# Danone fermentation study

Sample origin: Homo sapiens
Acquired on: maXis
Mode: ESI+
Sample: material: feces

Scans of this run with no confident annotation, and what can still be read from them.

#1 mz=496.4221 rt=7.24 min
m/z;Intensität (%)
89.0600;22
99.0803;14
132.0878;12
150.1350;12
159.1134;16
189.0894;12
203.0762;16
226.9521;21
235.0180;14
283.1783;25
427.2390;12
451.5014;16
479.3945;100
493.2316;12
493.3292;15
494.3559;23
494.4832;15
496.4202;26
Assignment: Ion formula probably C26H58NO7+. A better scan would help confirm this.

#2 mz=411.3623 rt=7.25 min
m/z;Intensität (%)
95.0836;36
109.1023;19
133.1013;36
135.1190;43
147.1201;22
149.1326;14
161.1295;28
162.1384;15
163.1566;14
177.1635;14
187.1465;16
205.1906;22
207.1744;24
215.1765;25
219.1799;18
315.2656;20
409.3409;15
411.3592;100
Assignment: Composition C29H47O+; not identified further.

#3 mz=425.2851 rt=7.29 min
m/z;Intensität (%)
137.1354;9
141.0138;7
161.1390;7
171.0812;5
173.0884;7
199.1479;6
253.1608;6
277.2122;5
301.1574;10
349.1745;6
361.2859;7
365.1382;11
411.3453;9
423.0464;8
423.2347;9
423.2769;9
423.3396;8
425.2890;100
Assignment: Ion formula probably C22H42NaO6+. A better scan would help confirm this.

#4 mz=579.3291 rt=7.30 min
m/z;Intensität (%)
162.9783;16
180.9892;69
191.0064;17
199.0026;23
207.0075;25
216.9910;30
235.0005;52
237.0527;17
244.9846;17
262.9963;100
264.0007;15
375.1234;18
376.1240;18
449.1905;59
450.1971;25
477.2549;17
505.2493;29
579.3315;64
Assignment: Ion formula probably C28H52O10P+.

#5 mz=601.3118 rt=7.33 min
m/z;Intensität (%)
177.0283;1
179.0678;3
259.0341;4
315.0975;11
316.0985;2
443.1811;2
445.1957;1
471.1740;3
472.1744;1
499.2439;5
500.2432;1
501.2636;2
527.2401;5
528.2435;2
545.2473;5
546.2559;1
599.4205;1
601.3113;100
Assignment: Likely formula C28H51O10P ([M+Na]+, ion C28H51NaO10P+).
Peaks: 601.3113 = C28H51NaO10P+ precursor; 545.2473 = C24H43NaO10P+; 527.2401 = C24H41NaO9P+; 471.1740 = C20H33NaO9P+; 443.1811 = C19H33NaO8P+; 259.0341 = C8H13NaO6P+; 179.0678 = C8H12NaO3+; 177.0283 = C4H11NaO4P+

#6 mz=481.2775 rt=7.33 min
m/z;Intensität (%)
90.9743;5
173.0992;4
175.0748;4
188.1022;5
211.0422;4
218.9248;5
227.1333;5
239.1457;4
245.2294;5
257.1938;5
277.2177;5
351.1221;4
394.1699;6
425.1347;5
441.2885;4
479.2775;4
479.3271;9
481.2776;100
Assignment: Ion formula probably C24H42NaO8+. This ion alone may not settle the call.

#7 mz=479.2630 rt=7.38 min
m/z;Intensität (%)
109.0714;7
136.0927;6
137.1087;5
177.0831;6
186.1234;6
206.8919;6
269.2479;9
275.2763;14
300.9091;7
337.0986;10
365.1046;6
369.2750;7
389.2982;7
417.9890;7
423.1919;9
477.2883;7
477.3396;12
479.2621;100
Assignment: Ion formula probably C24H40NaO8+. A better scan would help confirm this.

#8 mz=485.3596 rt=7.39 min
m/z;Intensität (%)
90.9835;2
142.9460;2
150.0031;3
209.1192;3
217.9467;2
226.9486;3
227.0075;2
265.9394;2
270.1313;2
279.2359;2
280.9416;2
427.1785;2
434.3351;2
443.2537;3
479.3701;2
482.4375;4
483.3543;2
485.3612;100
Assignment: Ion formula probably C31H49O4+. A better scan would help confirm this.

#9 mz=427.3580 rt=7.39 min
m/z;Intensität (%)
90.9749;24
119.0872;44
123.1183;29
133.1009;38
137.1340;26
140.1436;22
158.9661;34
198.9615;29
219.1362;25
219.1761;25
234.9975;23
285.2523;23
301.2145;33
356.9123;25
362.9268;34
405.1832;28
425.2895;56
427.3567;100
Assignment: Ion formula probably C29H47O2+. A better scan would help confirm this.

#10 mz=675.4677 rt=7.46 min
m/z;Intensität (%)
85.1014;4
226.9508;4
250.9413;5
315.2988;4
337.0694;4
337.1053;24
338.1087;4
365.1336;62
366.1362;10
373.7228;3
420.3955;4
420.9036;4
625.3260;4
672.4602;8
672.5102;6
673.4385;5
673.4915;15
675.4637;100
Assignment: Ion formula probably C34H68NaO11+. This ion alone may not settle the call.

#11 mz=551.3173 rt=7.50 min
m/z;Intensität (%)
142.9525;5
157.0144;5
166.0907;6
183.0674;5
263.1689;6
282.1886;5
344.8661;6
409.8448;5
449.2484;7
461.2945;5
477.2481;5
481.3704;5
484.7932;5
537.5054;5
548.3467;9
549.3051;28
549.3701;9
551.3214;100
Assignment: Ion formula probably C28H48NaO9+. This ion alone may not settle the call.

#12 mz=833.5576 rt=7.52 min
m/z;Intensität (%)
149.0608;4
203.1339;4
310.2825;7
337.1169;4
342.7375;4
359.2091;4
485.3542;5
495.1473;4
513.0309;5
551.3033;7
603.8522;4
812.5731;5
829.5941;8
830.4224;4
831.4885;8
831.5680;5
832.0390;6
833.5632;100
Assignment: Ion formula probably C42H82NaO14+. This ion alone may not settle the call.

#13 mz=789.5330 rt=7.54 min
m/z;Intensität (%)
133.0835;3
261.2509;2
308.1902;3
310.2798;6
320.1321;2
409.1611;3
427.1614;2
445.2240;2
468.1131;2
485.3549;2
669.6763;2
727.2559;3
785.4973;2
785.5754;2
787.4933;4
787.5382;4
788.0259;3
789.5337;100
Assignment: Composition C40H78NaO13+; not identified further. This ion alone may not settle the call.

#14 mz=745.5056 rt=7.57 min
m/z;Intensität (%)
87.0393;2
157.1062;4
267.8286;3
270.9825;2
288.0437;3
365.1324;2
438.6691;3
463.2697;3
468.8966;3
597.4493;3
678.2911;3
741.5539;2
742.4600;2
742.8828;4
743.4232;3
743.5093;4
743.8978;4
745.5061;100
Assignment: Ion formula probably C38H74NaO12+. A better scan would help confirm this.

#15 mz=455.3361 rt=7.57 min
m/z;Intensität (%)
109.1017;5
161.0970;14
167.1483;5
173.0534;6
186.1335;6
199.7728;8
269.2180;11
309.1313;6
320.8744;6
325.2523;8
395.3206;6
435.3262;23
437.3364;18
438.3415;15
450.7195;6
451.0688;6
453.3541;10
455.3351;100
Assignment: Small ions: 109.1017 C8H13+.

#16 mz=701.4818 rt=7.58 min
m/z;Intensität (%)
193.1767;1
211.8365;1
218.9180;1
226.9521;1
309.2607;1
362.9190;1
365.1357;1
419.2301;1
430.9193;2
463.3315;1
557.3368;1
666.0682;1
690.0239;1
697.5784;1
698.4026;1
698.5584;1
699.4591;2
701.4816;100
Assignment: Ion formula probably C36H70NaO11+. A better scan would help confirm this.

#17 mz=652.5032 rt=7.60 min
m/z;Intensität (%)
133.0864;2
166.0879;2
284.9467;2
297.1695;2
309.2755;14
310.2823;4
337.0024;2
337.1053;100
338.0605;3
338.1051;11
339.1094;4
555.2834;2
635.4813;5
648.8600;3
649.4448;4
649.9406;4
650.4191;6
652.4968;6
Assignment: Ion formula probably C34H70NO10+. A better scan would help confirm this.

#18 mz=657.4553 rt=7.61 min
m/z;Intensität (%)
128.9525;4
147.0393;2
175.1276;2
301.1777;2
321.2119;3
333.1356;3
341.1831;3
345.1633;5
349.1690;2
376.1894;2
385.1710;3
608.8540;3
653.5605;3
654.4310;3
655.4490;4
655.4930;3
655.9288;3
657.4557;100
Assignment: Ion formula probably C34H66NaO10+. This ion alone may not settle the call.

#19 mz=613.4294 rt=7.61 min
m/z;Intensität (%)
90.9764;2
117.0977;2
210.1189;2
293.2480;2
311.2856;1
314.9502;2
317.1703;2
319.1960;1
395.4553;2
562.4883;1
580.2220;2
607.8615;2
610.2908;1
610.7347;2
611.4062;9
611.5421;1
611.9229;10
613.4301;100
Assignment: Ion formula probably C32H62NaO9+. This ion alone may not settle the call.

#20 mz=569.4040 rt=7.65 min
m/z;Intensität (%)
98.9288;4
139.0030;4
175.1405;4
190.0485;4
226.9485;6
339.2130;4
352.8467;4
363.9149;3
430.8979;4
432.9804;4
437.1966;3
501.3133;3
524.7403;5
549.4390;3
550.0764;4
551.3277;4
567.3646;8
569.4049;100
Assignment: Ion formula probably C30H58NaO8+. This ion alone may not settle the call.

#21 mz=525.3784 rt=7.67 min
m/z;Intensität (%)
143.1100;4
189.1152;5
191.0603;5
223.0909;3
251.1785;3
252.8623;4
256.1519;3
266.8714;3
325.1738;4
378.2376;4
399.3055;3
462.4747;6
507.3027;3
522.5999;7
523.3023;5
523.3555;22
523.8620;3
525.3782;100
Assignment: Ion formula probably C28H54NaO7+. A better scan would help confirm this.

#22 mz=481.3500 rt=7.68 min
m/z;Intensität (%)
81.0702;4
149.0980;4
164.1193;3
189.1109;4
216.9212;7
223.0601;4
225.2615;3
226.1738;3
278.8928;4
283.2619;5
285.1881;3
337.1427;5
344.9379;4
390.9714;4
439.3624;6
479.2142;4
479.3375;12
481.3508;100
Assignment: Composition C26H50NaO6+; not identified further. This ion alone may not settle the call.

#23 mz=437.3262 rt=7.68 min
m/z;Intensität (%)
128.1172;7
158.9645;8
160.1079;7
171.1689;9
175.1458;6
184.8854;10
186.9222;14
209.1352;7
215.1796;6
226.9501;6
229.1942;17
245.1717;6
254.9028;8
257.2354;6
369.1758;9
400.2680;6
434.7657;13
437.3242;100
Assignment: Ion formula probably C26H45O5+. A better scan would help confirm this.

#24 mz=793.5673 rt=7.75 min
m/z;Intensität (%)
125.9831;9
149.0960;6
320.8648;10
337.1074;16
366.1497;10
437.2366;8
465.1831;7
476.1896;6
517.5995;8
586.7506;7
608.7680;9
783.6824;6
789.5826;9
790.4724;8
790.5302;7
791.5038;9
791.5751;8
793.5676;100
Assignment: Ion formula probably C40H82NaO13+. This ion alone may not settle the call.

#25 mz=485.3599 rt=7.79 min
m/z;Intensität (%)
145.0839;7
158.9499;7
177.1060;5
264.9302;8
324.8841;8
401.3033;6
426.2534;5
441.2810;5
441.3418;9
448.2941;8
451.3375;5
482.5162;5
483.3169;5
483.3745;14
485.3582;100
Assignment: Composition C29H50NaO4+; not identified further. This ion alone may not settle the call.
